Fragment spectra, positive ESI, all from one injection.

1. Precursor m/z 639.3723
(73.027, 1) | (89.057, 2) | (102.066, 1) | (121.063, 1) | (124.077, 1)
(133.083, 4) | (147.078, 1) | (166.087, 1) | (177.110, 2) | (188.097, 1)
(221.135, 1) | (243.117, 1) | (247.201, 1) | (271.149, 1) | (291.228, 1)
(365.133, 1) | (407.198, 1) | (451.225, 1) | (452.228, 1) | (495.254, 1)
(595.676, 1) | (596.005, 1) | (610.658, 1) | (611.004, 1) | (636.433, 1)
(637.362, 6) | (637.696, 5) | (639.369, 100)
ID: By mass alone: 89.057 C4H9O2+, 73.027 C3H5O2+. Eluted at 412 s.

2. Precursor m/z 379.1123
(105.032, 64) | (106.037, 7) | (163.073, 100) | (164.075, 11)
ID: Ion C20H20NaO6+, likely [M+Na]+ of C20H20O6; structure open. Eluted at 402 s.
Ranked candidates for C20H20O6 [M+Na]+: CC(COC(=O)C(C)OC(=O)c1ccccc1)OC(=O)c1ccccc1 (in silico): 6% | CC(COC(=O)c1ccccc1)OC(=O)C(C)OC(=O)c1ccccc1 (in silico): 4% | not listed: 90%
Peak assignments: 105.032 C7H5O+

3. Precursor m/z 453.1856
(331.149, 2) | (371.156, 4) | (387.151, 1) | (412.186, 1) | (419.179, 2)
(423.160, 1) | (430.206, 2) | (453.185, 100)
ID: Ion formula probably C24H30NaO7+. A better scan would help confirm this. Eluted at 403 s.

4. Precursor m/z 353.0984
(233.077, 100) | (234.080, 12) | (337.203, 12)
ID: Ion C18H18NaO6+, likely [M+Na]+ of C18H18O6; structure open. Eluted at 374 s.
Ranked candidates for C18H18O6 [M+Na]+: 4-(2-hydroxybenzoyl)oxybutyl 2-hydroxybenzoate, O=C(OCCCCOC(=O)c1ccccc1O)c1ccccc1O (in silico): 7% | 3-(2-hydroxybenzoyl)oxybutyl 2-hydroxybenzoate, CC(CCOC(=O)c1ccccc1O)OC(=O)c1ccccc1O: 5% | not listed: 88%

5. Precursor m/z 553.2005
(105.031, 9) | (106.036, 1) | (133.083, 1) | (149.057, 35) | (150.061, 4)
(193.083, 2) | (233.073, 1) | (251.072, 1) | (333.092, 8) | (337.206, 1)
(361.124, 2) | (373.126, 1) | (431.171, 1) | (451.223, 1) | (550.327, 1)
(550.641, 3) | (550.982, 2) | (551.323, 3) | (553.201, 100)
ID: Ion C28H34NaO10+, likely [M+Na]+ of C28H34O10; structure open. Eluted at 404 s.
Ranked candidates for C28H34O10 [M+Na]+: bis[2-(2-benzoyloxyethoxy)ethyl] hexanedioate, O=C(CCCCC(=O)OCCOCCOC(=O)c1ccccc1)OCCOCCOC(=O)c1ccccc1: 30% | not listed: 70%

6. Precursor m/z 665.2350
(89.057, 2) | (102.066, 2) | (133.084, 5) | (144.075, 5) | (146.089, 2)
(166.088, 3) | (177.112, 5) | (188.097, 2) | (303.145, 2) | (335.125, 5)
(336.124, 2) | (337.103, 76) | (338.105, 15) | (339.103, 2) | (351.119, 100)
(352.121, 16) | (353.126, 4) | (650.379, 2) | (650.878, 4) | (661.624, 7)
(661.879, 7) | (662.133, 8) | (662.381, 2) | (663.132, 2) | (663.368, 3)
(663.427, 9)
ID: Candidate ion formulas, none certain: C39H37O10+, score 0.20. Eluted at 385 s.

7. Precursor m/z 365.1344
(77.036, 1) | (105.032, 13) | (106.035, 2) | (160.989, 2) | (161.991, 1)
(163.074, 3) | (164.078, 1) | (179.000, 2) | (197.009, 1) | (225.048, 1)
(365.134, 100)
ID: [M+Na]+ of C20H22O5; best candidate, uncertain: Di(propylene glycol) dibenzoate, CC(COCC(C)OC(=O)c1ccccc1)OC(=O)c1ccccc1. Likely class: Benzene and substituted derivatives. Eluted at 397 s.
Ranked candidates for C20H22O5 [M+Na]+: Di(propylene glycol) dibenzoate, CC(COCC(C)OC(=O)c1ccccc1)OC(=O)c1ccccc1: 53% | 2-(2-benzoyloxypropoxy)propyl benzoate, CC(COC(=O)c1ccccc1)OCC(C)OC(=O)c1ccccc1: 16% | 2-(1-benzoyloxypropan-2-yloxy)propyl benzoate, CC(COC(=O)c1ccccc1)OC(C)COC(=O)c1ccccc1: 7% | not listed: 24%
Peak assignments: 365.134 precursor | 225.048 C12H10NaO3+ | 163.074 C10H11O2+ | 105.032 C7H5O+

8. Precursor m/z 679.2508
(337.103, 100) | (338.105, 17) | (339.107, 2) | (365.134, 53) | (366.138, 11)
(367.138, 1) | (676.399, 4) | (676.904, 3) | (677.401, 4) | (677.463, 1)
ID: Candidate ion formulas, none certain: C40H39O10+, score 0.20. Eluted at 399 s.

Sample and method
Organism or sample type: Homo sapiens
Instrument: maXis
Preparation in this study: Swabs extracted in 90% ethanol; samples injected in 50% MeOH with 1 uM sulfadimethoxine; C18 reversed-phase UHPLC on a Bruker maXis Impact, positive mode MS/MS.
This injection: method: C18 RP-UHPLC, positive, Bruker maXis Impact; treatment: after probiotic supplement; clinical group: pregnant; material: vaginal swab
Title: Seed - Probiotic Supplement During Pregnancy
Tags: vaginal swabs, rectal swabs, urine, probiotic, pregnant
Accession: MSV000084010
